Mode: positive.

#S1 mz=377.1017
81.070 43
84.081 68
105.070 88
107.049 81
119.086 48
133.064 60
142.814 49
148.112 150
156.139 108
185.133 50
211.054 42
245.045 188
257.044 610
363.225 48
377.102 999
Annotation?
Fragments with one fitting formula: 156.139 C9H18NO+, 148.112 C10H14N+, 119.086 C9H11+, 107.049 C7H7O+, 105.070 C8H9+, 84.081 C5H10N+, 81.070 C6H9+. Observed at 3.8 min.

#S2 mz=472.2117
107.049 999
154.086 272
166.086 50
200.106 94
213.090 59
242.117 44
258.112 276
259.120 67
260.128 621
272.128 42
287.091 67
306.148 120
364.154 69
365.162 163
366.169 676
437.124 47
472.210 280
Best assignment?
Tentative formulas, best first: C29H30NO5+ (score 0.86, explains 93%). The first would be C29H29NO5 as [M+H]+. Under C29H30NO5+: fragments: 366.169 C22H24NO4+, 364.154 C22H22NO4+, 306.148 C20H20NO2+, 287.091 C16H15O5+, 272.128 C16H18NO3+, 260.128 C15H18NO3+, 258.112 C15H16NO3+, 242.117 C15H16NO2+, 213.090 C14H13O2+, 166.086 C9H12NO2+, 154.086 C8H12NO2+, 107.049 C7H7O+. Observed at 3.9 min.

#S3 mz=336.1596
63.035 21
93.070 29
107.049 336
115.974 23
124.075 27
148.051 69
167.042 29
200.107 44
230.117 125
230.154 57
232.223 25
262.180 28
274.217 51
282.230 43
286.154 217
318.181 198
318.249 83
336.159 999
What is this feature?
Fragments with one fitting formula: 124.075 C7H10NO+, 107.049 C7H7O+, 93.070 C7H9+. Observed at 3.9 min.

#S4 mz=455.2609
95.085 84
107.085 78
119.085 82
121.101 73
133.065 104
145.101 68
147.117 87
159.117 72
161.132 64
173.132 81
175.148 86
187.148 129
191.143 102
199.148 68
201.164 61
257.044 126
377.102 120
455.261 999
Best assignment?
Fragments with one fitting formula: 173.132 C13H17+, 161.132 C12H17+, 159.117 C12H15+, 145.101 C11H13+, 119.085 C9H11+, 107.085 C8H11+, 95.085 C7H11+. Observed at 3.9 min.

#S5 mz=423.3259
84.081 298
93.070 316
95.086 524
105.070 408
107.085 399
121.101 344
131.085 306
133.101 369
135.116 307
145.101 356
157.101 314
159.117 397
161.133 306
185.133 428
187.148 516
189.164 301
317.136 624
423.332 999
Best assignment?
Fragments with one fitting formula: 161.133 C12H17+, 159.117 C12H15+, 157.101 C12H13+, 145.101 C11H13+, 131.085 C10H11+, 107.085 C8H11+, 105.070 C8H9+, 95.086 C7H11+, 93.070 C7H9+, 84.081 C5H10N+. Often a marker: 84.081 (lysine or pipecolate immonium); isomers are possible. Observed at 4.0 min.

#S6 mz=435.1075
81.070 41 C6H9+
84.081 40
105.070 47 C8H9+
107.049 80 C7H7O+
109.101 49
119.085 53 C9H11+
121.101 44
130.086 49
133.065 212 C9H9O+
187.148 46
269.044 41 C15H9O5+
285.039 161 C15H9O6+
297.039 999 C16H9O6+
417.097 151 C24H17O7+ (H2O lost)
Best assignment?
Best ion formula, uncertain: C24H19O8+. Observed at 4.1 min.

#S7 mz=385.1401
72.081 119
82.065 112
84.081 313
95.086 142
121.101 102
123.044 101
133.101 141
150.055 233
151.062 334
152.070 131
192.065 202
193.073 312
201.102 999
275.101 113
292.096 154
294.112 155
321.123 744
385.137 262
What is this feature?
Precursor loses CH2O2 + H2O to 321.123. Fragments with one fitting formula: 152.070 C8H10NO2+, 123.044 C7H7O2+, 95.086 C7H11+, 84.081 C5H10N+, 82.065 C5H8N+, 72.081 C4H10N+. Often a marker: 84.081 (lysine or pipecolate immonium); isomers are possible. Tentative formulas, best first: C20H21N2O6+ (score 0.44, explains 96%). Observed at 4.1 min.

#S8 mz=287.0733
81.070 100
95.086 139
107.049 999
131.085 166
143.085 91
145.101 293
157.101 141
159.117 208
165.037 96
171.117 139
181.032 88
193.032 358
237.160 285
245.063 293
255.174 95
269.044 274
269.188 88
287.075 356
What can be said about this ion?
Precursor loses C2H2O to 245.063. Tentative formulas, best first: C16H15O3S+ (score 0.73, explains 80%). Under C16H15O3S+: peaks explained: 245.063 C14H13O2S+, 193.032 C10H9O2S+, 181.032 C9H9O2S+, 171.117 C13H15+, 165.037 C9H9OS+, 157.101 C12H13+, 143.085 C11H11+, 131.085 C10H11+, 107.049 C7H7O+, 81.070 C6H9+. Observed at 4.1 min.

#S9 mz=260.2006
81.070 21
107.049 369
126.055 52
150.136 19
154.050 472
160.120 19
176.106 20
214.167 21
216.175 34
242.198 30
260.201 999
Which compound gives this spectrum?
The ion is C17H26NO+. This scan alone may not settle the call. Observed at 4.1 min.

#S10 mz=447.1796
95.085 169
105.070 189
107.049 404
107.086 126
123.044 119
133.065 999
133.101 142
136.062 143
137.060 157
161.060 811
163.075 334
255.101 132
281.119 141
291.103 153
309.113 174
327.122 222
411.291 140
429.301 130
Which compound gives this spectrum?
Tentative formulas, best first: C27H27O6+ (score 0.75, explains 80%). Under C27H27O6+: fragments: 327.122 C19H19O5+, 309.113 C19H17O4+, 255.101 C16H15O3+, 163.075 C10H11O2+, 161.060 C10H9O2+, 137.060 C8H9O2+, 133.065 C9H9O+, 123.044 C7H7O2+, 107.086 C8H11+, 107.049 C7H7O+, 105.070 C8H9+, 95.085 C7H11+. Observed at 4.2 min.

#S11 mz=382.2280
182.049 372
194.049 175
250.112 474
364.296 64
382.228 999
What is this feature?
Not annotated. Observed at 4.3 min.

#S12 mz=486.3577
81.070 66 C6H9+
85.065 60 C5H9O+
93.070 78 C7H9+
95.086 115 C7H11+
100.076 61 C5H10NO+
107.086 136 C8H11+
121.101 114
133.065 58 C9H9O+
159.117 122 C12H15+
173.133 84 C13H17+
185.132 86 C14H17+
187.148 138 C14H19+
188.152 88
199.147 82 C15H19+
205.159 82 C14H21O+
206.162 116
468.321 70
486.359 999 C30H48NO4+ (precursor)
Annotation?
Best ion formula, uncertain: C30H48NO4+. Observed at 4.4 min.

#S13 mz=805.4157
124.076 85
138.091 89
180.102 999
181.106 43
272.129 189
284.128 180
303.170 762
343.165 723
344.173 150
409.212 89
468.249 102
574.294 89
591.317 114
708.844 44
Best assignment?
Fragments with one fitting formula: 138.091 C8H12NO+, 124.076 C7H10NO+. Observed at 4.6 min.

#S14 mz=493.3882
81.070 304 C6H9+
95.086 487 C7H11+
104.107 253
107.086 208 C8H11+
109.101 232 C8H13+
121.101 235
123.080 333 C8H11O+
133.101 248
135.117 182
141.091 380 C8H13O2+
147.117 208
159.102 792 C8H15O3+
243.210 219 C18H27+
267.195 173 C16H27O3+
407.323 281
449.335 999
457.367 480 C30H49O3+ (2 H2O lost)
475.375 331
What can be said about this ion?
Ion C30H53O5+, likely [M+H]+ of C30H52O5; structure open. Class: Prenol lipids. Observed at 4.8 min.
Chance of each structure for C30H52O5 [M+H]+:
0.09 CC1(C2CCC3(C)C2C(O)CC2C4(C)CCC(O)C(C)(C)C4CCC23C)CCC(O)(C(C)(C)O)O1 (in silico)
0.05 CC(O)(CO)C1CCC(C)(C2CCC3(C)C2C(O)CC2C4(C)CCC(O)C(C)(C)C4CCC23C)O1 (in silico)
0.86 other

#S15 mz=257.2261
81.070 181 C6H9+
95.085 291 C7H11+
105.070 132 C8H9+
109.101 167 C8H13+
131.085 268 C10H11+
135.117 138
145.101 320 C11H13+
147.117 284
149.133 148
157.101 133 C12H13+
159.116 183 C12H15+ (C7H14 lost)
161.132 273 C12H17+ (C7H12 lost)
175.148 194 C13H19+ (C6H10 lost)
211.076 171
239.070 332
239.180 192
242.058 158
257.226 999 C19H29+ (precursor)
Best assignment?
Best ion formula, uncertain: C19H29+. Observed at 4.8 min.
Chance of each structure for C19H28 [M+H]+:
0.09 CC12CCCC1C1=CC=C3CCCCC3(C)C1CC2
0.09 CC12CCCC=C1CCC1C2=CCC2(C)CCCC12
0.09 CC12CCCCC1=CCC1C2=CCC2(C)CCCC12
0.06 C=C1CCCC2(C)C1CC=C1C=C(C(C)C)CCC12
0.67 other

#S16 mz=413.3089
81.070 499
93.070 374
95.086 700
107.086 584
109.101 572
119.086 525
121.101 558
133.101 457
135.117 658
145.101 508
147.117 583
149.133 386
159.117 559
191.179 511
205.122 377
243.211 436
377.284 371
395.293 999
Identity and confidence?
Fragments with one fitting formula: 159.117 C12H15+, 145.101 C11H13+, 119.086 C9H11+, 109.101 C8H13+, 107.086 C8H11+, 95.086 C7H11+, 93.070 C7H9+, 81.070 C6H9+. Observed at 4.8 min.

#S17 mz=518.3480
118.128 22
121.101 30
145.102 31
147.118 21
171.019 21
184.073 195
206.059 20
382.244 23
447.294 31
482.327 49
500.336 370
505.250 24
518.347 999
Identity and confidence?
Precursor loses 2 H2O to 482.327. Fragments with one fitting formula: 145.102 C11H13+. Observed at 4.9 min.

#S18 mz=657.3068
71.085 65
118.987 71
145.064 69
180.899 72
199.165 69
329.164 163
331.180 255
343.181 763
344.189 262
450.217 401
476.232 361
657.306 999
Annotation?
Fragments with one fitting formula: 71.085 C5H11+. Tentative formulas, best first: C27H49N2O16+ (score 0.33, explains 84%). Observed at 5.0 min.

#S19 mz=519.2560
81.070 122 C6H9+
93.070 59 C7H9+
95.085 95 C7H11+
107.085 105 C8H11+
109.064 84 C7H9O+
109.101 105 C8H13+
119.085 73 C9H11+
121.101 126
133.101 68
135.117 93
147.116 70
159.116 79 C12H15+
187.148 69 C14H19+
189.163 89 C14H21+
191.179 60 C14H23+
347.220 160 C19H32NaO4+
421.345 62
519.255 999 C26H40NaO9+ (precursor)
Identity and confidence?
Best ion formula, uncertain: C26H40NaO9+. Observed at 5.0 min.

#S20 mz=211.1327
67.054 204 C5H7+
69.070 125 C5H9+
79.054 102 C6H7+
81.070 596 C6H9+
91.054 298 C7H7+
93.070 117 C7H9+
95.085 127 C7H11+
97.065 154 C6H9O+
105.070 402 C8H9+
107.085 128 C8H11+
119.085 412 C9H11+ (C3H8O3 lost)
121.101 251
123.117 332
133.101 125
147.117 999
157.101 304 C12H13+ (3 H2O lost)
165.127 223 C11H17O+ (CH2O2 lost)
175.112 256 C12H15O+ (2 H2O lost)
Annotation?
A weak lead: FA 12:2;O2, C12H20O4, [M+H-H2O]+. Observed at 5.0 min.

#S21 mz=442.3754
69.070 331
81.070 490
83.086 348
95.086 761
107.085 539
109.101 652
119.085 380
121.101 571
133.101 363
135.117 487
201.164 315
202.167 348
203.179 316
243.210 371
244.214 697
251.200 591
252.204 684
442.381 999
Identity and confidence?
The ion is C30H49O2+. Class: Prenol lipids. What was isolated is the M+1 isotope of that ion. Observed at 5.7 min.

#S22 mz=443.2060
71.086 130 C5H11+
81.070 245 C6H9+
95.085 282 C7H11+
107.086 172 C8H11+
109.101 276 C8H13+
119.086 138 C9H11+
121.101 181
133.101 127
135.117 176
147.117 130
159.117 145 C12H15+
177.091 153 C11H13O2+
187.036 125
235.096 324 C13H15O4+
263.091 999 C14H15O5+
373.128 563 C20H21O7+ (C5H10 lost)
401.196 128 C23H29O6+ (C2H2O lost)
443.205 393 C25H31O7+ (precursor)
Which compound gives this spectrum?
Best ion formula, uncertain: C25H31O7+. Observed at 6.0 min.

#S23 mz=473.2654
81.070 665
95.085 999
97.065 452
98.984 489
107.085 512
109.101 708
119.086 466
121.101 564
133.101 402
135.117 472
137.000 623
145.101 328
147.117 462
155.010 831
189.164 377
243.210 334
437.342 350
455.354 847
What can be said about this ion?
Fragments with one fitting formula: 145.101 C11H13+, 119.086 C9H11+, 109.101 C8H13+, 107.085 C8H11+, 97.065 C6H9O+, 95.085 C7H11+, 81.070 C6H9+. Observed at 6.1 min.

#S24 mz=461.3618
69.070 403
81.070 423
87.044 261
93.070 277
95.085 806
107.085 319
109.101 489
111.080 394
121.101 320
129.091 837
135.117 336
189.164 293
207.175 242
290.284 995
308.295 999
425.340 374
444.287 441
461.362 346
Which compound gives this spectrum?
Fragments with one fitting formula: 129.091 C7H13O2+, 111.080 C7H11O+, 109.101 C8H13+, 107.085 C8H11+, 95.085 C7H11+, 93.070 C7H9+, 87.044 C4H7O2+, 81.070 C6H9+, 69.070 C5H9+. Observed at 6.2 min.

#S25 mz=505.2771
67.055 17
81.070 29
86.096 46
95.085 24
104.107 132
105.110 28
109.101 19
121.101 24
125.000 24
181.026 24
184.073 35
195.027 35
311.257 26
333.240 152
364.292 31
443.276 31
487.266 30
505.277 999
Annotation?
Precursor loses H2O to 487.266. Fragments with one fitting formula: 109.101 C8H13+, 104.107 C5H14NO+, 95.085 C7H11+, 86.096 C5H12N+, 81.070 C6H9+, 67.055 C5H7+. Often a marker: 104.107 (choline); isomers are possible. Observed at 6.2 min.

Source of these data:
Source given for the study: environmental samples
Acquired on: Q Exactive
Method: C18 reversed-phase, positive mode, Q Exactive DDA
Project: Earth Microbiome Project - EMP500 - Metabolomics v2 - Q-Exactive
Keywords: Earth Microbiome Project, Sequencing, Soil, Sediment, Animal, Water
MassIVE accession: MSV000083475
